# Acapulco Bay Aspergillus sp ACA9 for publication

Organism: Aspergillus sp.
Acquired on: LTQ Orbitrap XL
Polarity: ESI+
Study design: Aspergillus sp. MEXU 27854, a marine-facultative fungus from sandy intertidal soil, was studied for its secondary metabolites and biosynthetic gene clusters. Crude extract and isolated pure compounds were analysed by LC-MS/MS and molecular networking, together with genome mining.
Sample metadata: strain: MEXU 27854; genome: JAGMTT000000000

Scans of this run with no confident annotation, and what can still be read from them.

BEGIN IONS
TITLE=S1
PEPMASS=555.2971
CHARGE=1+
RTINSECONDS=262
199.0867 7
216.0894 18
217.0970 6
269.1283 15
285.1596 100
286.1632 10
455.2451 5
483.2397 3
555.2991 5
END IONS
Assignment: Best ion formula, uncertain: C33H39N4O4+. Estimated probability 0.61.
Possible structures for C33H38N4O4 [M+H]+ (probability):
  11% COc1cc(-c2ccc(N3CCCN(c4ccc(-c5cc(OC)c(C)c(OC)c5)cn4)CC3)nc2)cc(OC)c1C
  89% none of these
Annotated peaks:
  555.2991 precursor
  455.2451 C28H31N4O2+ loss of C5H8O2
  285.1596 C17H21N2O2+
  269.1283 C16H17N2O2+
  217.0970 C12H13N2O2+
  216.0894 C12H12N2O2+•
  199.0867 C12H11N2O+

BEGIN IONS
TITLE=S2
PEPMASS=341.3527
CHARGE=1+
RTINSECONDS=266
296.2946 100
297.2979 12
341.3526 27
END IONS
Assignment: Likely N-[3-(dimethylamino)propyl]hexadecanamide, CCCCCCCCCCCCCCCC(=O)NCCCN(C)C or a close isomer (C21H44N2O, [M+H]+). Class: Fatty Acyls. Estimated probability 0.71.
Possible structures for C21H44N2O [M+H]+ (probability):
  71% N-[3-(dimethylamino)propyl]hexadecanamide, CCCCCCCCCCCCCCCC(=O)NCCCN(C)C
  29% none of these
Annotated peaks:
  341.3526 precursor
  296.2946 C19H38NO+ loss of C2H7N

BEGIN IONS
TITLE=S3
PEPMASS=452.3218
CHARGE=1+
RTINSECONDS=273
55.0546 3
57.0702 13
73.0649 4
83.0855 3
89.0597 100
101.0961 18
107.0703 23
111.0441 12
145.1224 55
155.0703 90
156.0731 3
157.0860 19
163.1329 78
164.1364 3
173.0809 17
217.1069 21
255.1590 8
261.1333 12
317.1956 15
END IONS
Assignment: Likely Bis[2-(2-butoxyethoxy)ethyl] hexandioate, CCCCOCCOCCOC(=O)CCCCC(=O)OCCOCCOCCCC (C22H42O8, [M+NH4]+). Estimated probability 0.71.
Possible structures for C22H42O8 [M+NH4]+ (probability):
  71% Bis[2-(2-butoxyethoxy)ethyl] hexandioate, CCCCOCCOCCOC(=O)CCCCC(=O)OCCOCCOCCCC
  3% bis[2-(2-butoxyethoxy)ethyl] 2-propylpropanedioate, CCCCOCCOCCOC(=O)C(CCC)C(=O)OCCOCCOCCCC
  26% none of these
Annotated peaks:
  217.1069 C10H17O5+
  173.0809 C8H13O4+
  163.1329 C8H19O3+ (*OCCOCCOCCCC)
  157.0860 C8H13O3+
  155.0703 C8H11O3+
  145.1224 C8H17O2+ (*CCOCCOCCCC)
  111.0441 C6H7O2+
  107.0703 C4H11O3+
  101.0961 C6H13O+ (*CCOCCCC)
  89.0597 C4H9O2+
  73.0649 C4H9O+ (*OCCCC)
  57.0702 C4H9+ (*CCCC)

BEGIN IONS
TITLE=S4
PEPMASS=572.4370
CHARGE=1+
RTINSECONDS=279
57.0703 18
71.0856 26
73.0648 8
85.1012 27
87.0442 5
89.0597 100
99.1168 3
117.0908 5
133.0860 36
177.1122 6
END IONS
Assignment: [M+NH4]+ of C28H58O10; a weak lead is CCCCCCCCCCOCCOCCOCCOCCOCCOCCOCCOCCOCCO or something close to it. Class: Organooxygen compounds. Estimated probability 0.54.
Possible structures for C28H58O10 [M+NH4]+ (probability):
  54% CCCCCCCCCCOCCOCCOCCOCCOCCOCCOCCOCCOCCO
  4% CC(C)CCCCCCCOCCOCCOCCOCCOCCOCCOCCOCCOCCO
  42% none of these
Annotated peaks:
  177.1122 C8H17O4+
  133.0860 C6H13O3+
  117.0908 C6H13O2+
  89.0597 C4H9O2+
  87.0442 C4H7O2+
  85.1012 C6H13+
  73.0648 C4H9O+
  71.0856 C5H11+
  57.0703 C4H9+

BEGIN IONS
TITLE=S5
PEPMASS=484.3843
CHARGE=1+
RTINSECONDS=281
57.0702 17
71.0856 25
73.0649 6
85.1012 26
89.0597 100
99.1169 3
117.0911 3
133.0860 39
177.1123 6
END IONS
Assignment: [M+NH4]+ of C24H50O8; a weak lead is CCCCCCCCCCOCCOCCOCCOCCOCCOCCOCCO or something close to it. Class: Organooxygen compounds. Estimated probability 0.67.
Possible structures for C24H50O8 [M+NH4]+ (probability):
  67% CCCCCCCCCCOCCOCCOCCOCCOCCOCCOCCO
  33% none of these
Annotated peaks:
  177.1123 C8H17O4+
  133.0860 C6H13O3+
  89.0597 C4H9O2+
  85.1012 C6H13+
  73.0649 C4H9O+
  71.0856 C5H11+
  57.0702 C4H9+

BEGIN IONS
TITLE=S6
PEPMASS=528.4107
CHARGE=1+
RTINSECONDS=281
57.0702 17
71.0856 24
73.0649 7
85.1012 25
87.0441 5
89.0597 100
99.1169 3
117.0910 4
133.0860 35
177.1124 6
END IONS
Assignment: Likely CCCCCCCCCCOCCOCCOCCOCCOCCOCCOCCOCCO or a close isomer (C26H54O9, [M+NH4]+). Class: Organooxygen compounds. Estimated probability 0.71.
Possible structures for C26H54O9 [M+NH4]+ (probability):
  71% CCCCCCCCCCOCCOCCOCCOCCOCCOCCOCCOCCO
  29% none of these
Annotated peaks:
  177.1124 C8H17O4+
  133.0860 C6H13O3+
  117.0910 C6H13O2+
  89.0597 C4H9O2+
  87.0441 C4H7O2+
  85.1012 C6H13+
  73.0649 C4H9O+
  71.0856 C5H11+
  57.0702 C4H9+

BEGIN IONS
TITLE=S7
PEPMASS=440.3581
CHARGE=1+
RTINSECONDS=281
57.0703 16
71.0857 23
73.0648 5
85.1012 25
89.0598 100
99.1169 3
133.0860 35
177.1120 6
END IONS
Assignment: [M+NH4]+ of C22H46O7; a weak lead is CCCCCCCCCCOCCOCCOCCOCCOCCOCCO or something close to it. Class: Organooxygen compounds. Estimated probability 0.63.
Possible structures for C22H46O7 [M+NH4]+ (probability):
  63% CCCCCCCCCCOCCOCCOCCOCCOCCOCCO
  6% CC(C)CCCCCCCOCCOCCOCCOCCOCCOCCO
  31% none of these
Annotated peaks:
  177.1120 C8H17O4+
  133.0860 C6H13O3+
  89.0598 C4H9O2+
  85.1012 C6H13+
  73.0648 C4H9O+
  71.0857 C5H11+
  57.0703 C4H9+

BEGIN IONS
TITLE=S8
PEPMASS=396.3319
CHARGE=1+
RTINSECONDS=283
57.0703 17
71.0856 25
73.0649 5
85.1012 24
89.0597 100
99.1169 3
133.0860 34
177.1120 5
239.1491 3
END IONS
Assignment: [M+NH4]+ of C20H42O6; a weak lead is 2-[2-[2-[2-(2-decoxyethoxy)ethoxy]ethoxy]ethoxy]ethanol, CCCCCCCCCCOCCOCCOCCOCCOCCO or something close to it. Class: Organooxygen compounds. Estimated probability 0.52.
Possible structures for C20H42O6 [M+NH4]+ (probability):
  52% 2-[2-[2-[2-(2-decoxyethoxy)ethoxy]ethoxy]ethoxy]ethanol, CCCCCCCCCCOCCOCCOCCOCCOCCO
  6% CCCCC(C)CCCCOCCOCCOCCOCCOCCO
  5% CCCCCCC(C)CCOCCOCCOCCOCCOCCO
  4% CC(C)CCCCCCCOCCOCCOCCOCCOCCO
  4% CCCCCC(C)CCCOCCOCCOCCOCCOCCO
  29% none of these
Annotated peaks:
  177.1120 C8H17O4+
  133.0860 C6H13O3+
  89.0597 C4H9O2+
  85.1012 C6H13+
  73.0649 C4H9O+
  71.0856 C5H11+
  57.0703 C4H9+

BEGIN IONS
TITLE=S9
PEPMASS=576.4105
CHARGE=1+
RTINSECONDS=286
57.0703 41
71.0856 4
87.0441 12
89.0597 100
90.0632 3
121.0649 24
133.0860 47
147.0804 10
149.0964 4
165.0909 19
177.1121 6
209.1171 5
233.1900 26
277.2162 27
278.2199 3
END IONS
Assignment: Tentatively Anapoe-X-114, CC(C)(C)CC(C)(C)c1ccc(OCCOCCOCCOCCOCCOCCOCCOCCO)cc1 (C30H54O9, [M+NH4]+). Estimated probability 0.52.
Possible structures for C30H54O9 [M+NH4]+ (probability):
  52% Anapoe-X-114, CC(C)(C)CC(C)(C)c1ccc(OCCOCCOCCOCCOCCOCCOCCOCCO)cc1
  11% CCCCCCCCc1ccc(OCCOCCOCCOCCOCCOCCOCCOCCO)cc1
  37% none of these
Annotated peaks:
  277.2162 C18H29O2+
  233.1900 C16H25O+
  209.1171 C12H17O3+
  177.1121 C8H17O4+
  165.0909 C10H13O2+
  147.0804 C10H11O+
  133.0860 C6H13O3+
  121.0649 C8H9O+
  89.0597 C4H9O2+
  87.0441 C4H7O2+
  57.0703 C4H9+

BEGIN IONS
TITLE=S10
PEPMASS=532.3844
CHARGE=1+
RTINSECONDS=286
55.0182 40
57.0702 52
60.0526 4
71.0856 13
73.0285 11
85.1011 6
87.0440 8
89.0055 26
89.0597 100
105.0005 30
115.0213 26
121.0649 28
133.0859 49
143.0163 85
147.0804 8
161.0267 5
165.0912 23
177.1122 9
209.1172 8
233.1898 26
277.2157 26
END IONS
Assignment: Likely CC(C)(C)CC(C)(C)c1ccc(OCCOCCOCCOCCOCCOCCOCCO)cc1 (C28H50O8, [M+NH4]+). Class: Benzene and substituted derivatives. Estimated probability 0.74.
Possible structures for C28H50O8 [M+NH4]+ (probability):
  74% CC(C)(C)CC(C)(C)c1ccc(OCCOCCOCCOCCOCCOCCOCCO)cc1
  26% none of these
Annotated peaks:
  277.2157 C18H29O2+ (*CCOCCOc1ccc(C(C)(C)CC(C)(C)C)cc1)
  233.1898 C16H25O+ (*CCOc1ccc(C(C)(C)CC(C)(C)C)cc1)
  209.1172 C12H17O3+
  165.0912 C10H13O2+
  147.0804 C10H11O+
  121.0649 C8H9O+
  87.0440 C4H7O2+
  85.1011 C6H13+
  73.0285 C3H5O2+
  71.0856 C5H11+ (*CC(C)(C)C)
  57.0702 C4H9+ (*C(C)(C)C)
  55.0182 C3H3O+

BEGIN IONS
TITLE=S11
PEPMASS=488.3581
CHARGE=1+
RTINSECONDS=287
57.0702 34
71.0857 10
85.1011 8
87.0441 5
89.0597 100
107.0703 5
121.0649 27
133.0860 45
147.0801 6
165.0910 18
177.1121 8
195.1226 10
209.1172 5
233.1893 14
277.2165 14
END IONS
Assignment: Likely CC(C)(C)CC(C)(C)c1ccc(OCCOCCOCCOCCOCCOCCO)cc1 (C26H46O7, [M+NH4]+). Class: Benzene and substituted derivatives. Estimated probability 0.76.
Possible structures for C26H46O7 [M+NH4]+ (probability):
  76% CC(C)(C)CC(C)(C)c1ccc(OCCOCCOCCOCCOCCOCCO)cc1
  24% none of these
Annotated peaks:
  233.1893 C16H25O+ (*CCOc1ccc(C(C)(C)CC(C)(C)C)cc1)
  209.1172 C12H17O3+
  195.1226 C8H19O5+ (*OCCOCCOCCOCCO)
  165.0910 C10H13O2+
  147.0801 C10H11O+
  121.0649 C8H9O+
  107.0703 C4H11O3+ (*OCCOCCO)
  87.0441 C4H7O2+
  85.1011 C6H13+
  71.0857 C5H11+ (*CC(C)(C)C)
  57.0702 C4H9+ (*C(C)(C)C)

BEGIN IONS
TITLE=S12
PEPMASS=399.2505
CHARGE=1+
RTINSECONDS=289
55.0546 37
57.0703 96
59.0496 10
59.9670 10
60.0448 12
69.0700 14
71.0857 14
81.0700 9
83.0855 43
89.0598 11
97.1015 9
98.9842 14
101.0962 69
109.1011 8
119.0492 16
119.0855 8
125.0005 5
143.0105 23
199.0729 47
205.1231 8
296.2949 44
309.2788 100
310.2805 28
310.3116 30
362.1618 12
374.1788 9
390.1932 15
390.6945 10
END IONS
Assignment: The ion is C18H40O7P+. Class: Organic phosphoric acids and derivatives. A better scan would help confirm this. Estimated probability 0.97.
Annotated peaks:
  205.1231 C13H17O2+ loss of C5H23O5P
  199.0729 C6H16O5P+
  143.0105 C2H8O5P+
  125.0005 C2H6O4P+
  119.0855 C9H11+
  119.0492 C8H7O+
  109.1011 C8H13+
  101.0962 C6H13O+
  98.9842 H4O4P+
  97.1015 C7H13+
  89.0598 C4H9O2+
  83.0855 C6H11+
  81.0700 C6H9+
  71.0857 C5H11+
  69.0700 C5H9+
  59.0496 C3H7O+
  57.0703 C4H9+
  55.0546 C4H7+

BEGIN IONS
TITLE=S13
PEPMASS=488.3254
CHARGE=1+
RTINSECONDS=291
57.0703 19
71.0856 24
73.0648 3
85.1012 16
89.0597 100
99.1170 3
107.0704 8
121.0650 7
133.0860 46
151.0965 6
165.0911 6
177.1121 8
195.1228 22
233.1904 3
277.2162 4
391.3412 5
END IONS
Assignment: Likely CCCCCCCCCCCCCCOCCOCCOCCOCCOS(=O)(=O)O or a close isomer (C22H46O8S, [M+NH4]+). Class: Organic sulfuric acids and derivatives. Estimated probability 0.71.
Possible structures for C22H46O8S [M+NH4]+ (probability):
  71% CCCCCCCCCCCCCCOCCOCCOCCOCCOS(=O)(=O)O
  29% none of these
Annotated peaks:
  391.3412 C22H47O5+ loss of H3NO3S
  195.1228 C8H19O5+
  177.1121 C8H17O4+
  165.0911 C10H13O2+
  151.0965 C6H15O4+
  133.0860 C6H13O3+
  121.0650 C8H9O+
  107.0704 C4H11O3+
  89.0597 C4H9O2+
  85.1012 C6H13+
  71.0856 C5H11+
  57.0703 C4H9+

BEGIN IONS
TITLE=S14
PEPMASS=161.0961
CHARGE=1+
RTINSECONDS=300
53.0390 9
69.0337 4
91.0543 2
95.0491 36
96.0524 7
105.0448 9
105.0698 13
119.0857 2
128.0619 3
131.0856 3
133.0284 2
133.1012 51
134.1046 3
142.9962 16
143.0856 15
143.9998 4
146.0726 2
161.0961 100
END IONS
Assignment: Ion C11H13O+, likely [M+H]+ of C11H12O; structure open. Estimated probability 0.72.
Possible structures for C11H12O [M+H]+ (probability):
  21% 1,2,3,3b,6a,7-hexahydrocyclopenta[a]pentalen-6-one, O=C1C=CC2C3=C(CCC3)CC12
  4% 8a-methyl-1,2-dihydroazulen-6-one, CC12C=CC(=O)C=CC1=CCC2
  4% 3,7-dimethyl-2H-chromene, CC1=Cc2ccc(C)cc2OC1
  71% none of these
Annotated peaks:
  161.0961 precursor
  143.0856 C11H11+ loss of H2O
  133.1012 C10H13+ loss of CO
  131.0856 C10H11+ loss of CH2O
  119.0857 C9H11+ loss of C2H2O
  105.0698 C8H9+ loss of C3H4O
  95.0491 C6H7O+ loss of C5H6
  91.0543 C7H7+ loss of C4H6O
  69.0337 C4H5O+ loss of C7H8
  53.0390 C4H5+ loss of C7H8O

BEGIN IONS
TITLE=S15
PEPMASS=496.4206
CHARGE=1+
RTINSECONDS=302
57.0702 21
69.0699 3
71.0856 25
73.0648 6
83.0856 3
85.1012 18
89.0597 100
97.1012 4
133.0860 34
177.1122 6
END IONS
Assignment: [M+NH4]+ of C26H54O7; a weak lead is 3,6,9,12,15,18-Hexaoxadotriacontan-1-ol, CCCCCCCCCCCCCCOCCOCCOCCOCCOCCOCCO or something close to it. Class: Organooxygen compounds. Estimated probability 0.52.
Possible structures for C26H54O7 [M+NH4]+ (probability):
  35% 3,6,9,12,15,18-Hexaoxadotriacontan-1-ol, CCCCCCCCCCCCCCOCCOCCOCCOCCOCCOCCO
  65% none of these
Annotated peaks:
  85.1012 C6H13+
  73.0648 C4H9O+
  71.0856 C5H11+
  57.0702 C4H9+
